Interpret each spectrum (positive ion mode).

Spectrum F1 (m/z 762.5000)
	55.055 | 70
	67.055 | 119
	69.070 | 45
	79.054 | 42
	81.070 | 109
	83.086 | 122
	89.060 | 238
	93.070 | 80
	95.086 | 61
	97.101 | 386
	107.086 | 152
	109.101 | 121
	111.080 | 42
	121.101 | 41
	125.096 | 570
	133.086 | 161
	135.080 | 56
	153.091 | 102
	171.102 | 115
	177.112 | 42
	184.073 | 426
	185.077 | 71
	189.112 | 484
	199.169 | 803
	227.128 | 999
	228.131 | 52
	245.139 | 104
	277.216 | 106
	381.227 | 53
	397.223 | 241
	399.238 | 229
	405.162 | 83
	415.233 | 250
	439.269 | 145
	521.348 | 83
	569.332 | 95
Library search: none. No confident formula. Fragments with one fitting formula: 107.086 C8H11+, 97.101 C7H13+, 89.060 C4H9O2+. Often a marker: 89.060 (polyethylene glycol unit); isomers are possible. RT = 5.0 min

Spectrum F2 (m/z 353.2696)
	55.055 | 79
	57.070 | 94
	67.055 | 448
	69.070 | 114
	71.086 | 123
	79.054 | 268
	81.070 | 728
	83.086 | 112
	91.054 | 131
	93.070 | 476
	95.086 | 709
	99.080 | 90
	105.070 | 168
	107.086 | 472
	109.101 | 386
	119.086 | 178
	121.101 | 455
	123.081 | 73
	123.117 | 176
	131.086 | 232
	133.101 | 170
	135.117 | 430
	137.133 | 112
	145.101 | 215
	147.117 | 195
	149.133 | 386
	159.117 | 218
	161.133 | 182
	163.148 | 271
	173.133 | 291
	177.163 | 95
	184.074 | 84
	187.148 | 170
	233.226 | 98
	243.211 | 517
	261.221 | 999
Tentatively the lipid MG 18:3 (C21H36O4, [M+H]+). Estimated probability 0.57. RT = 5.0 min

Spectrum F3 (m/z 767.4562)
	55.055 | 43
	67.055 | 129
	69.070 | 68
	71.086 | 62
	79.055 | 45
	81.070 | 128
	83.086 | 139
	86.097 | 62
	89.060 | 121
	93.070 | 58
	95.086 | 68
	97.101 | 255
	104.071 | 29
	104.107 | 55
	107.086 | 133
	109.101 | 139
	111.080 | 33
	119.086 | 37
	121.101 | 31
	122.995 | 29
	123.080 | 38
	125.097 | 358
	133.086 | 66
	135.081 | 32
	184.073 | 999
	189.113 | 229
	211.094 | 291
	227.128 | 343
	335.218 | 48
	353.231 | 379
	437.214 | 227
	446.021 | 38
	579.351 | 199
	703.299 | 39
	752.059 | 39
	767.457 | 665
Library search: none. No confident formula. Fragments with one fitting formula: 125.097 C8H13O+, 97.101 C7H13+, 83.086 C6H11+. RT = 5.0 min

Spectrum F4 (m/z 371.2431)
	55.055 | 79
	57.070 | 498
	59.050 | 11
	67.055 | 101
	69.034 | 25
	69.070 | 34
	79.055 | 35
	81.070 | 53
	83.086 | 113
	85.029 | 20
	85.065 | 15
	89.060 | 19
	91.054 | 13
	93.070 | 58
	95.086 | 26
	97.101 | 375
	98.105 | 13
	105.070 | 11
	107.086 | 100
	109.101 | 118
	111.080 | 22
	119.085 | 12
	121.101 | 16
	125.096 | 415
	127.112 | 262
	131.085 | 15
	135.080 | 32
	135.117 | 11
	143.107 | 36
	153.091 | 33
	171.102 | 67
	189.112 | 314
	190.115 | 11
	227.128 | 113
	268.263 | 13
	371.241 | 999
Ion formula probably C20H35O6+. Estimated probability 0.88. RT = 5.0 min

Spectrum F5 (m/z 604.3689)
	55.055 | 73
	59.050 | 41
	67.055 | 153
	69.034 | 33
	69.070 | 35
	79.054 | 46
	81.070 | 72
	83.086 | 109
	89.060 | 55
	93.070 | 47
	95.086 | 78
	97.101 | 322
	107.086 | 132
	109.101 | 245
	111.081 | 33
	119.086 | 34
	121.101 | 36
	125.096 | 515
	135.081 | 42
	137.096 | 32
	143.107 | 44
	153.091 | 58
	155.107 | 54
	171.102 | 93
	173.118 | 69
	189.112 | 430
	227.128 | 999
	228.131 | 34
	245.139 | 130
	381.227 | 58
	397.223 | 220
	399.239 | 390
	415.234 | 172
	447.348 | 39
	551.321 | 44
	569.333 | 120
Fragments: 227.128 C12H19O4+, 125.096 C8H13O+. Ion formula probably C30H54NO11+. RT = 5.1 min

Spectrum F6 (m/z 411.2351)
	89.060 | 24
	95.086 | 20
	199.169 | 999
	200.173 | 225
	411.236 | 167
Ion formula probably C20H36NaO7+. RT = 5.1 min

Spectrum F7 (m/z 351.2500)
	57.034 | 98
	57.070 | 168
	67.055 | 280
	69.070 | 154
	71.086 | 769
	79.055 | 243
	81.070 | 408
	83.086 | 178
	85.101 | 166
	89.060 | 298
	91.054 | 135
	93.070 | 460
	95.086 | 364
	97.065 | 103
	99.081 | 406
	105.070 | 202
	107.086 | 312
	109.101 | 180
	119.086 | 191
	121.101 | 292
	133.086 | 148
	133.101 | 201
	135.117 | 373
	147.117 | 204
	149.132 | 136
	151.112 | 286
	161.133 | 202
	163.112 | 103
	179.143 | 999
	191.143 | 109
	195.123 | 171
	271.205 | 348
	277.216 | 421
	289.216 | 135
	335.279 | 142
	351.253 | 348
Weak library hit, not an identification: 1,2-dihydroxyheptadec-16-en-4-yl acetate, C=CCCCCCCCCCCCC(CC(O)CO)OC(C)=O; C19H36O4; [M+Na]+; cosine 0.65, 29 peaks. Ranked ion formulas (unconfirmed): C19H36NaO4+, score 0.09. Fragments with one fitting formula: 93.070 C7H9+, 81.070 C6H9+, 71.086 C5H11+. RT = 5.1 min

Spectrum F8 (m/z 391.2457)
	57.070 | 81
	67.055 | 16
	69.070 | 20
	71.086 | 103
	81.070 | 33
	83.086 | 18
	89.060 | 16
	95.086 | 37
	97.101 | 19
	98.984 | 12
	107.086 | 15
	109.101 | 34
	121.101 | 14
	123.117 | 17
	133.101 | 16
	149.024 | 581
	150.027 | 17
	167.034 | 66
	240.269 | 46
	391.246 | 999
C21H36NaO5+; most likely C21H36O5 as [M+Na]+. No structure assigned. A better scan would help confirm this. Estimated probability 0.88. RT = 5.1 min

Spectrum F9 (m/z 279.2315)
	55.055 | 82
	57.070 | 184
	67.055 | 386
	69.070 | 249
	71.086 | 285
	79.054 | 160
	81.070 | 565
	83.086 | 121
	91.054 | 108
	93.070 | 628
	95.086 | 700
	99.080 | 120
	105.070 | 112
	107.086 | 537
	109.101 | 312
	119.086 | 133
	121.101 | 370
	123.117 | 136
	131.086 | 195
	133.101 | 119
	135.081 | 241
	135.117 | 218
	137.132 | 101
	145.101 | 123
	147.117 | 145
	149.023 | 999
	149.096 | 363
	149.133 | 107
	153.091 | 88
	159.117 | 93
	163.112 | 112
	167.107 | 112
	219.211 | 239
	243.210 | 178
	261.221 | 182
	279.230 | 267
Fragments: 121.101 C9H13+, 107.086 C8H11+, 95.086 C7H11+, 93.070 C7H9+, 81.070 C6H9+, 67.055 C5H7+. Ion formula C18H31O2+; adduct and structure open. Estimated probability 1.00. RT = 5.1 min

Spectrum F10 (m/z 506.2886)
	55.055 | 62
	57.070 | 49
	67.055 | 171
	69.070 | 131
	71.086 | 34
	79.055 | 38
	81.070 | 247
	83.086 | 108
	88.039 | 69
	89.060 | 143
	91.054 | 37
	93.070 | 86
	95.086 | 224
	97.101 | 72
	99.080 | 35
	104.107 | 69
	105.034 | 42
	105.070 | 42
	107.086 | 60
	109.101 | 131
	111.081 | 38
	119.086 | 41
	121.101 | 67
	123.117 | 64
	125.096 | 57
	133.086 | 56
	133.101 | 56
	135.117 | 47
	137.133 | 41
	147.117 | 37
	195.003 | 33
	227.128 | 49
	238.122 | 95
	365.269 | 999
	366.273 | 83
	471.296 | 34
Peaks explained: 365.269 C22H37O4+, 95.086 C7H11+, 81.070 C6H9+, 67.055 C5H7+. Ion formula probably C24H45NO8P+. Estimated probability 0.90. RT = 5.1 min

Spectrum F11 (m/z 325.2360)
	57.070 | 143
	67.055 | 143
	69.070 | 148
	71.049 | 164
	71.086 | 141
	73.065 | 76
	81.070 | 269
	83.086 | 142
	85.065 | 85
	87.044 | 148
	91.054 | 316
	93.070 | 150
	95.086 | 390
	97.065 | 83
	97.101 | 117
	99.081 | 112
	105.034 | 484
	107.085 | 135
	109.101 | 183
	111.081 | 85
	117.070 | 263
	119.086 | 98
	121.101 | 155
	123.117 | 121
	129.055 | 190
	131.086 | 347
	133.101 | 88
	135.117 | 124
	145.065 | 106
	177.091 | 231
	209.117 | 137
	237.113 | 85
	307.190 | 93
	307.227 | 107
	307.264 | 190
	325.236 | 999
C19H33O4+; most likely C19H32O4 as [M+H]+. No structure assigned. A better scan would help confirm this. Estimated probability 0.75. RT = 5.1 min

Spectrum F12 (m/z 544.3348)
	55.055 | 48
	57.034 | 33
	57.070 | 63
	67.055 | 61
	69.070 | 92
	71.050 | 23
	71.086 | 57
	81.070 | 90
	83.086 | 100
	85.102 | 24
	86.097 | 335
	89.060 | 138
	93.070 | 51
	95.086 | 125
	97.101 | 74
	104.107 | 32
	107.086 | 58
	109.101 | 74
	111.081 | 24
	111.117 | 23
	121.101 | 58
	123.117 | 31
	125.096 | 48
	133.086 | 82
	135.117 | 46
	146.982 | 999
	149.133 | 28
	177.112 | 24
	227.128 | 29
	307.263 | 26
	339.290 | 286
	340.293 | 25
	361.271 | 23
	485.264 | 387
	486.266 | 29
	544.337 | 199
Assigned ions: 485.264 C23H43NaO7P+, 339.290 C21H39O3+, 146.982 C2H5NaO4P+, 86.097 C5H12N+. Probably LPC 18:1, C26H52NO7P, as [M+Na]+. Estimated probability 0.89. RT = 5.2 min

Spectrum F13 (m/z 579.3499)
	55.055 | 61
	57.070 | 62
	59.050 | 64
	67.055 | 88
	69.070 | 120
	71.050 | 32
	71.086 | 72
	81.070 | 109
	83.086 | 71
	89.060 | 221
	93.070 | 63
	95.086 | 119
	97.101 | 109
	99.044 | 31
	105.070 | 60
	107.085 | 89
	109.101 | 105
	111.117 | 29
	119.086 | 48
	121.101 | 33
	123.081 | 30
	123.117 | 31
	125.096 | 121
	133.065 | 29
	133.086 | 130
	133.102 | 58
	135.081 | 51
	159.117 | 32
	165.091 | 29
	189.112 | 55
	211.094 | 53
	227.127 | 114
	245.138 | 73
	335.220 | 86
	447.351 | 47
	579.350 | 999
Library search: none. Ranked ion formulas (unconfirmed): C30H52NaO9+, score 0.23; C32H51O9+, score 0.09. Fragments with one fitting formula: 133.086 C6H13O3+, 89.060 C4H9O2+, 69.070 C5H9+. Often a marker: 133.086 (polyethylene glycol unit), 89.060 (polyethylene glycol unit); isomers are possible. RT = 5.2 min

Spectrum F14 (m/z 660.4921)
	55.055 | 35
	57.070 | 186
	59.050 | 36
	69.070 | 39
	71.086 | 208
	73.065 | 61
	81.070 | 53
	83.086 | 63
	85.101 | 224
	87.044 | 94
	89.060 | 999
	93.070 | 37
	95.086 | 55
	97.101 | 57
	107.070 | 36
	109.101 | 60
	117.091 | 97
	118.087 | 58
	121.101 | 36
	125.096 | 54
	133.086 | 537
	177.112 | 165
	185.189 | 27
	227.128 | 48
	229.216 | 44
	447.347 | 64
[M+NH4]+ of C32H66O12; a weak lead is CCCCCCCCCCOCCOCCOCCOCCOCCOCCOCCOCCOCCOCCOCCO or something close to it. Class: Organooxygen compounds. Estimated probability 0.59. RT = 5.2 min.
Structure candidates for C32H66O12 [M+NH4]+, most likely first: 59% CCCCCCCCCCOCCOCCOCCOCCOCCOCCOCCOCCOCCOCCOCCO | 41% something else

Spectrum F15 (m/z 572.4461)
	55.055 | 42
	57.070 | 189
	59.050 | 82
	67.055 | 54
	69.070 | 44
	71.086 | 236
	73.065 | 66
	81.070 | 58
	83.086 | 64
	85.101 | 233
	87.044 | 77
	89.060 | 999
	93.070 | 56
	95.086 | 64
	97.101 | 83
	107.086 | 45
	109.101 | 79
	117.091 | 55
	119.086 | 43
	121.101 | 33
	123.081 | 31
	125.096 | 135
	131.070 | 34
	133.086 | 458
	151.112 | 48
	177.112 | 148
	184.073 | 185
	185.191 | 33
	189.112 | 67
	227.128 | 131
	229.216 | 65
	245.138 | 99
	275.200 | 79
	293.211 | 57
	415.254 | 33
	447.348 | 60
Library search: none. No confident formula. Fragments with one fitting formula: 89.060 C4H9O2+, 85.101 C6H13+, 71.086 C5H11+. Often a marker: 89.060 (polyethylene glycol unit); isomers are possible. RT = 5.2 min

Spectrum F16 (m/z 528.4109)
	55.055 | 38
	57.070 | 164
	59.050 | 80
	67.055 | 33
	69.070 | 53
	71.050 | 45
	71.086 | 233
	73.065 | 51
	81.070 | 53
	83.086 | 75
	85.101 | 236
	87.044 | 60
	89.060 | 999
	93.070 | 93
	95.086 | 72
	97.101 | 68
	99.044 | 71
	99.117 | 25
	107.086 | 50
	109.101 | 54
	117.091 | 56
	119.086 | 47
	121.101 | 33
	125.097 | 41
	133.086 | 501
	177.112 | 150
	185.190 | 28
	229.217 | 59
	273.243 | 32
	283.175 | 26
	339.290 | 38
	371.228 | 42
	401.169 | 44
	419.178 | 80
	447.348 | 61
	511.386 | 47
[M+NH4]+ of C26H54O9; a weak lead is CCCCCCCCCCOCCOCCOCCOCCOCCOCCOCCOCCO or something close to it. Estimated probability 0.69. RT = 5.2 min.
Structure candidates for C26H54O9 [M+NH4]+, most likely first: 69% CCCCCCCCCCOCCOCCOCCOCCOCCOCCOCCOCCO | 31% something else

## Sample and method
Sample origin: Homo sapiens
MS platform: Q Exactive
Extract: ethanol-water (9:1)
Material: vagina
Method: C18 positive ESI, Q Exactive
Clinical group: healthy
Study: Amerindians UrbanizationGradient
MassIVE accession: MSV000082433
